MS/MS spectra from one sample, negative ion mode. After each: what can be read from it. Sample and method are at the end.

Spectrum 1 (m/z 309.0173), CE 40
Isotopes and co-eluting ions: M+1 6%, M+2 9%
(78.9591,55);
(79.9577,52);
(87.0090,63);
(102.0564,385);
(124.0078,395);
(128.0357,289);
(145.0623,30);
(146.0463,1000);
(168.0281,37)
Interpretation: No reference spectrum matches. No formula scored well. Observed at 1.2 min.

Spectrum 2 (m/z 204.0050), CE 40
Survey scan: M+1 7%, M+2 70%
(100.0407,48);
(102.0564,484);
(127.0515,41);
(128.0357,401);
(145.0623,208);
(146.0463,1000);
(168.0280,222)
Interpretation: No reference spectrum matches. No formula scored well. Losses from the precursor: HCl to 168.0280. Observed at 1.2 min.

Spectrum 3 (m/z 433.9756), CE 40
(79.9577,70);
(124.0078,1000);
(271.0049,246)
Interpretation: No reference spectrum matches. Candidate ion formulas, none certain: C18H9ClNO8S- (score 0.19, explains 80%). Observed at 1.2 min.

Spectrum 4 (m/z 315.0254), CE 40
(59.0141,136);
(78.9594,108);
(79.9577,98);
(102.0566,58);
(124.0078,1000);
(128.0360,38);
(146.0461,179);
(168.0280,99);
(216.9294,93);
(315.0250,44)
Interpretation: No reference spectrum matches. No formula scored well. Observed at 1.2 min.

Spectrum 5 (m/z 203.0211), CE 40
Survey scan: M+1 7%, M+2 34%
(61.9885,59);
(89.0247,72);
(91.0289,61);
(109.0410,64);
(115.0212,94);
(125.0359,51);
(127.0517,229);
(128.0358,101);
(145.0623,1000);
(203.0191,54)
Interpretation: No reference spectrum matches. No formula scored well. Observed at 1.2 min.

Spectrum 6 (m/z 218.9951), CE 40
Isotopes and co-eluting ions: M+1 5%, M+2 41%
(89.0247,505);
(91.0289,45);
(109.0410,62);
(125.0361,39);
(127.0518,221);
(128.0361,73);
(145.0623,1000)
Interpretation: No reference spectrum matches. No formula scored well. Observed at 1.2 min.

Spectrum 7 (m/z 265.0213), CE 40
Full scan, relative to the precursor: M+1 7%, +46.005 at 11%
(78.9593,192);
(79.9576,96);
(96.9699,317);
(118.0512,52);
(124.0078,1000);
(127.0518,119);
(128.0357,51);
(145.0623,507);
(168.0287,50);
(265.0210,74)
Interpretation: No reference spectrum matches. No formula scored well. Observed at 1.2 min.

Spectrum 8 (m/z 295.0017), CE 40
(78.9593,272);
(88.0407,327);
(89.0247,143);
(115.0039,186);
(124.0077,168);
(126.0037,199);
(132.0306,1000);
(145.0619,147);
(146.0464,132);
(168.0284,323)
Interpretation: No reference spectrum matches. No formula scored well. Observed at 1.3 min.

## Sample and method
Organism: Mus musculus
Instrument: Thermo Q Exactive HF hybrid Orbitrap
Material: anterior cingulate cortex
Genotype: Shank3b knockout
Sample metadata: chromatography: Reversed phase; Thermo Hypersil GOLD aQ (100 x 2.1mm,1.9um); treatment: KO; sample source: Anterior Cingulate Cortex
Study: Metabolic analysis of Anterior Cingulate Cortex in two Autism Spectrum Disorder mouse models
